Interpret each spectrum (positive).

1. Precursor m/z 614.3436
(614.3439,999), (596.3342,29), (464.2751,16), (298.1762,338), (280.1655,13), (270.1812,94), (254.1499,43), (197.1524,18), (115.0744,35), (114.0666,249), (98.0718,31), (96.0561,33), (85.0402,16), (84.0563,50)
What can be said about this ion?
By mass alone: 114.0666 C4H8N3O+, 98.0718 C4H8N3+, 96.0561 C4H6N3+, 84.0563 C3H6N3+. Observed at 388 s.

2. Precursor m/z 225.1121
(225.1121,645) <C12H17O4+ (precursor)>, (207.1380,451), (179.1066,500) <C11H15O2+>, (165.0910,175) <C10H13O2+>, (161.1325,161), (149.0961,199) <C10H13O+>, (137.0961,999), (123.0806,152), (121.1014,959), (119.0858,135) <C9H11+>, (109.0652,261) <C7H9O+>, (107.0859,143) <C8H11+>, (99.0445,531) <C5H7O2+>, (95.0860,285) <C7H11+>
What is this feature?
Ion C12H17O4+, likely [M+H]+ of C12H16O4; structure open. Observed at 389 s.

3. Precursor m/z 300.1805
(283.1537,999), (265.1434,469), (247.1329,123) <C15H19O3+>, (225.1121,388) <C12H17O4+>, (223.1328,361) <C13H19O3+>, (207.1015,128) <C12H15O3+>, (181.0860,194) <C10H13O3+>, (155.1067,798) <C9H15O2+>, (139.0754,214) <C8H11O2+>, (137.0962,126), (113.0964,224) <C7H13O+>, (113.0601,115) <C6H9O2+>, (107.0859,116) <C8H11+>, (97.0653,165) <C6H9O+>
What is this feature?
Ion C15H26NO5+, likely [M+NH4]+ of C15H22O5; structure open. Observed at 390 s.

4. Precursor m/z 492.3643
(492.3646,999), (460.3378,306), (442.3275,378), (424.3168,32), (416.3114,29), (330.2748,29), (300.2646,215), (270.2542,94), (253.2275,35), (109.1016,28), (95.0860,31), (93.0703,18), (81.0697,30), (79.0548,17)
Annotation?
By mass alone: 109.1016 C8H13+, 95.0860 C7H11+, 81.0697 C6H9+. Observed at 381 s.

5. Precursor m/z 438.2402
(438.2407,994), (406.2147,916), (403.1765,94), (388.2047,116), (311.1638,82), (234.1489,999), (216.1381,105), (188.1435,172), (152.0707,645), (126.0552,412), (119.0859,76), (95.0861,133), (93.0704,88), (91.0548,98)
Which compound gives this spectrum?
Mass differences fit CH4O to 406.2147. By mass alone: 126.0552 C6H8NO2+, 119.0859 C9H11+, 95.0861 C7H11+, 93.0704 C7H9+, 91.0548 C7H7+. Observed at 371 s.

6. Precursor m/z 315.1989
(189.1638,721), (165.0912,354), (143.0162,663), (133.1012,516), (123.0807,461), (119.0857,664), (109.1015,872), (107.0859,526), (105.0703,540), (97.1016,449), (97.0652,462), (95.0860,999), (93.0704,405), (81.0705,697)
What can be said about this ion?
By mass alone: 109.1015 C8H13+, 107.0859 C8H11+, 105.0703 C8H9+, 97.1016 C7H13+, 97.0652 C6H9O+, 95.0860 C7H11+, 93.0704 C7H9+, 81.0705 C6H9+. Observed at 365 s.

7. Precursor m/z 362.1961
(362.1975,675) <C20H28NO5+ (precursor)>, (344.1877,308) <C20H26NO4+>, (298.2014,999), (280.1908,249) <C16H26NO3+>, (268.1696,187) <C18H22NO+>, (251.1433,124) <C18H19O+>, (223.1483,130) <C17H19+>, (159.0804,122) <C11H11O+>, (131.0857,225) <C10H11+>, (129.0701,145) <C10H9+>, (117.0702,119) <C9H9+>, (110.0604,172) <C6H8NO+>, (109.0651,115) <C7H9O+>, (91.0548,401) <C7H7+>
What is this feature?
Best ion formula, uncertain: C20H28NO5+. Observed at 363 s.

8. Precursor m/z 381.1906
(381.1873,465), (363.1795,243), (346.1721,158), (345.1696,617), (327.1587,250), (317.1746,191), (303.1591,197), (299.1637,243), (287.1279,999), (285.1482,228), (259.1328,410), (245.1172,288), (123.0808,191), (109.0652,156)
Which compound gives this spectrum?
Ion C20H29O7+, likely [M+H]+ of C20H28O7; structure open. Observed at 384 s.

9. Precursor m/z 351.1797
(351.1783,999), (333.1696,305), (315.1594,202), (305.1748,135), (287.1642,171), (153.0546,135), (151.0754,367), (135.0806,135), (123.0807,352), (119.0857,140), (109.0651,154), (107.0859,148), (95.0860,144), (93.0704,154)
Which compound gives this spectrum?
Mass differences fit H2O to 333.1696, 2 H2O to 315.1594, CH2O2 to 305.1748, CH2O2 + H2O to 287.1642. By mass alone: 119.0857 C9H11+, 109.0651 C7H9O+, 107.0859 C8H11+, 95.0860 C7H11+, 93.0704 C7H9+. Observed at 388 s.

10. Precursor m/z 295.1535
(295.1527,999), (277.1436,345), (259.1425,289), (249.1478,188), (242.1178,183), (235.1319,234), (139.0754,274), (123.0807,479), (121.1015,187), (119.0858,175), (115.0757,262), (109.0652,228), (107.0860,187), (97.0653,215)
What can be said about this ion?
Mass differences fit H2O to 277.1436. By mass alone: 119.0858 C9H11+, 115.0757 C6H11O2+, 109.0652 C7H9O+, 107.0860 C8H11+, 97.0653 C6H9O+. Observed at 384 s.

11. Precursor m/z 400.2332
(365.1964,41) <C20H29O6+>, (365.1585,50), (347.1851,78), (347.1478,29), (329.1741,75), (311.1639,39), (301.1795,35), (287.1642,27), (283.1688,37), (209.0806,31), (181.1223,999) <C11H17O2+>, (163.1117,202) <C11H15O+>, (157.1012,31), (125.0599,117) <C7H9O2+>
What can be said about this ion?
Ion C20H34NO7+, likely [M+NH4]+ of C20H30O7; structure open. A better scan would help confirm this. Observed at 371 s.

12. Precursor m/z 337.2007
(337.1982,437), (319.1901,87), (319.1534,134), (301.1425,73), (273.1479,84), (263.1276,106), (193.1223,787) <C12H17O2+>, (175.1118,572) <C12H15O+>, (157.1011,74) <C12H13+>, (145.1012,71), (137.0598,999) <C8H9O2+>, (123.0807,97), (109.0651,195) <C7H9O+>, (81.0706,67) <C6H9+>
Which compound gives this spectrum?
Best ion formula, uncertain: C19H29O5+. Observed at 364 s.

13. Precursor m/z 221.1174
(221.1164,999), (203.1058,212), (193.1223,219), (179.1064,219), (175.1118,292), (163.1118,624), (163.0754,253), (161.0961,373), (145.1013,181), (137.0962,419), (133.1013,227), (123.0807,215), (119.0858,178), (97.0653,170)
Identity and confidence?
Mass differences fit CO to 193.1223, C2H2O to 179.1064, CH2O2 to 175.1118, C2H4O2 to 161.0961. By mass alone: 119.0858 C9H11+, 97.0653 C6H9O+. Observed at 362 s.

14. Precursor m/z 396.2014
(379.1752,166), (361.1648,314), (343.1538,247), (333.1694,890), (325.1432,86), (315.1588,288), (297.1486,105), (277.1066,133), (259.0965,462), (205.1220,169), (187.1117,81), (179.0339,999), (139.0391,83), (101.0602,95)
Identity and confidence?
Ion C20H30NO7+, likely [M+NH4]+ of C20H26O7; structure open. Observed at 363 s.

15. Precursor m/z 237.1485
(237.1482,999) <C14H21O3+ (precursor)>, (219.1379,300) <C14H19O2+>, (181.0860,121) <C10H13O3+>, (179.1067,215) <C11H15O2+>, (177.1274,233) <C12H17O+>, (173.1326,120) <C13H17+>, (161.0961,143) <C11H13O+>, (159.1169,346) <C12H15+>, (149.0962,102) <C10H13O+>, (137.0962,148), (123.0807,162), (121.1014,105), (119.0858,121) <C9H11+>, (107.0859,116) <C8H11+>
Identity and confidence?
Ion C14H21O3+, likely [M+H]+ of C14H20O3; structure open. Observed at 366 s.
Structure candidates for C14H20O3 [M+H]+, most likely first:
- CC(=O)C=C(C)C12OOC(C=C1C)CC2(C)C 39%
- CC(=O)C=C(C)C12OC1(C)C1OC1CC2(C)C 7%
- CC(=O)C=CC12OC1(C)C1(CCC2(C)C)CO1 5%
- other 49%

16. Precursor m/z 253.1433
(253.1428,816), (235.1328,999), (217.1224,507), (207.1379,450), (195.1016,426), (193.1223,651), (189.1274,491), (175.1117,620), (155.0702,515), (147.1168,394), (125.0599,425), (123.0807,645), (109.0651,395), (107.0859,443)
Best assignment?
Mass differences fit H2O to 235.1328, 2 H2O to 217.1224, C2H4O2 to 193.1223, CH2O2 + H2O to 189.1274. By mass alone: 125.0599 C7H9O2+, 109.0651 C7H9O+, 107.0859 C8H11+. Observed at 383 s.

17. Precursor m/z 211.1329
(193.1223,306) <C12H17O2+>, (175.1118,223) <C12H15O+>, (151.1118,999) <C10H15O+>, (147.1168,438) <C11H15+>, (135.1169,436) <C10H15+>, (135.0805,345), (133.1013,252), (123.1170,249) <C9H15+>, (119.0857,324) <C9H11+>, (113.0600,376) <C6H9O2+>, (109.1015,247) <C8H13+>, (109.0651,231) <C7H9O+>, (107.0859,412) <C8H11+>, (95.0860,366) <C7H11+>
Identity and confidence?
Ion C12H19O3+, likely [M+H]+ of C12H18O3; structure open. Observed at 383 s.

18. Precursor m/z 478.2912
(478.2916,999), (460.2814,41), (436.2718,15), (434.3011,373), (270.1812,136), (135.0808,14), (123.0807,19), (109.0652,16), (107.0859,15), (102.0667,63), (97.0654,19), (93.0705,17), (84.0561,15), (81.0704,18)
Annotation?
Mass differences fit H2O to 460.2814. By mass alone: 102.0667 C3H8N3O+, 97.0654 C6H9O+. Candidate ion formulas, none certain: C21H46NNaO7P+ (score 0.12, explains 85%). Observed at 391 s.

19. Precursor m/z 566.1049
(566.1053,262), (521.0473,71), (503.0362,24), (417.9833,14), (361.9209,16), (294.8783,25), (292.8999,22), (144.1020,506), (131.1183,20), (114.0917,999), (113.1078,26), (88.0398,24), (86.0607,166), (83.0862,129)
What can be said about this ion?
By mass alone: 144.1020 C7H14NO2+, 114.0917 C6H12NO+, 86.0607 C4H8NO+, 83.0862 C6H11+. Observed at 384 s.

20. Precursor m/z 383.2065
(383.2027,32), (347.1849,44), (329.1746,43), (311.1639,31), (283.1690,34), (209.0807,35), (203.1068,32), (181.1224,999) <C11H17O2+>, (163.1118,266) <C11H15O+>, (157.1013,37), (149.0598,40) <C9H9O2+>, (125.0599,180) <C7H9O2+>, (123.0806,32), (83.0498,41) <C5H7O+>
What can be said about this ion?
Ion C20H31O7+, likely [M+H]+ of C20H30O7; structure open. Observed at 370 s.

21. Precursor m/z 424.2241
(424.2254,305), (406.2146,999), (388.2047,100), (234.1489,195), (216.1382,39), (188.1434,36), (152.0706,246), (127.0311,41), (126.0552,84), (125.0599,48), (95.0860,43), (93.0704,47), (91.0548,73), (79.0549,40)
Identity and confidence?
Ion C23H35ClNO4+, likely [M+H]+ of C23H34ClNO4; structure open. Observed at 367 s.

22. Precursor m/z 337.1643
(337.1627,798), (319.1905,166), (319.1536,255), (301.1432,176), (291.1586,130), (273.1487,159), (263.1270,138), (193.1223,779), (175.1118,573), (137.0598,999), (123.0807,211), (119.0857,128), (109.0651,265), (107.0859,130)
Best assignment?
Mass differences fit 2 H2O to 301.1432, CH2O2 + H2O to 273.1487, C6H10O5 to 175.1118. By mass alone: 119.0857 C9H11+, 109.0651 C7H9O+, 107.0859 C8H11+. Observed at 377 s.

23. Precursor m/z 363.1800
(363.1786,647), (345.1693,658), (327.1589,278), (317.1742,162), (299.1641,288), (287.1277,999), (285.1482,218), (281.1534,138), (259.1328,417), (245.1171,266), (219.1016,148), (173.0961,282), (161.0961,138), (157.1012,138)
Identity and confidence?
Mass differences fit CH2O2 + H2O to 299.1641. Observed at 381 s.

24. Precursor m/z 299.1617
(299.1618,346) <C12H28O6P+ (precursor)>, (199.0730,999) <C6H16O5P+>, (143.0105,205) <C2H8O5P+>, (135.0806,160), (123.0807,426), (113.0601,233) <C6H9O2+>, (111.0808,206) <C7H11O+>, (109.1015,152) <C8H13+>, (109.0651,150) <C7H9O+>, (107.0860,173) <C8H11+>, (101.0965,386) <C6H13O+>, (98.9847,217) <H4O4P+>, (97.0653,129) <C6H9O+>, (83.0862,371) <C6H11+>
Best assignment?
[M+H]+ of C12H27O6P; best candidate, uncertain: Bis(2-butoxyethyl) hydrogen phosphate, CCCCOCCOP(=O)(O)OCCOCCCC. Observed at 363 s.
Structure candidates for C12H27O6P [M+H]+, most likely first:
- Bis(2-butoxyethyl) hydrogen phosphate, CCCCOCCOP(=O)(O)OCCOCCCC 58%
- other 42%

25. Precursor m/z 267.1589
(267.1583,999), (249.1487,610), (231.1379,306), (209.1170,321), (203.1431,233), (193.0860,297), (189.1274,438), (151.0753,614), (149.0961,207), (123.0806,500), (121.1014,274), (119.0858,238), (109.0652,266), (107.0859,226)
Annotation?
Mass differences fit H2O to 249.1487, 2 H2O to 231.1379, CH2O2 + H2O to 203.1431. By mass alone: 119.0858 C9H11+, 109.0652 C7H9O+, 107.0859 C8H11+. Observed at 375 s.

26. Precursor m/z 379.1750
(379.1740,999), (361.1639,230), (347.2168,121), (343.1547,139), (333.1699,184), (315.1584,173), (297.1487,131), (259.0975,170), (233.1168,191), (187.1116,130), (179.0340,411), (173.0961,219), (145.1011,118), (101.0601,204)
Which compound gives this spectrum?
Mass differences fit 2 H2O to 343.1547, CH2O2 to 333.1699. By mass alone: 101.0601 C5H9O2+. Observed at 361 s.

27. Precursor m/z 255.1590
(209.1535,261) <C13H21O2+>, (179.1067,273) <C11H15O2+>, (177.1274,314) <C12H17O+>, (159.1168,224) <C12H15+>, (151.1118,272) <C10H15O+>, (149.1325,237) <C11H17+>, (133.1012,298), (123.0806,259), (121.1014,271), (111.0808,228) <C7H11O+>, (109.1015,999) <C8H13+>, (107.0859,261) <C8H11+>, (95.0860,220) <C7H11+>, (93.0704,229) <C7H9+>
What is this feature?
Ion C14H23O4+, likely [M+H]+ of C14H22O4; structure open. Observed at 389 s.
Structure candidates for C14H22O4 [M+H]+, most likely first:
- CC1CCC2C(C)OC3OC4(C)CCC1C32OO4 11%
- other 89%

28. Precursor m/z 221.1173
(221.1164,329) <C13H17O3+ (precursor)>, (203.1066,496) <C13H15O2+>, (179.1064,80) <C11H15O2+>, (175.1118,84) <C12H15O+>, (165.0547,529) <C9H9O3+>, (163.1117,57) <C11H15O+>, (163.0754,157) <C10H11O2+>, (161.0961,999) <C11H13O+>, (137.0962,264), (133.1013,93), (123.0806,88), (119.0858,66) <C9H11+>, (85.0290,346) <C4H5O2+>, (83.0497,131) <C5H7O+>
Best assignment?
Ion C13H17O3+, likely [M+H]+ of C13H16O3; structure open. Observed at 386 s.

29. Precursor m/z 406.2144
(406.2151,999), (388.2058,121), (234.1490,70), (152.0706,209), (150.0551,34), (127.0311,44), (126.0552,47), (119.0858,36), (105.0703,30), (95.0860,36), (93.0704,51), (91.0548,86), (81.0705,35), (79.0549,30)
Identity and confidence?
Mass differences fit H2O to 388.2058. By mass alone: 150.0551 C8H8NO2+, 126.0552 C6H8NO2+, 119.0858 C9H11+, 105.0703 C8H9+, 95.0860 C7H11+, 93.0704 C7H9+, 91.0548 C7H7+, 81.0705 C6H9+, 79.0549 C6H7+. Observed at 386 s.

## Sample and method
Source given for the study: environmental samples
Acquired on: Q Exactive
Run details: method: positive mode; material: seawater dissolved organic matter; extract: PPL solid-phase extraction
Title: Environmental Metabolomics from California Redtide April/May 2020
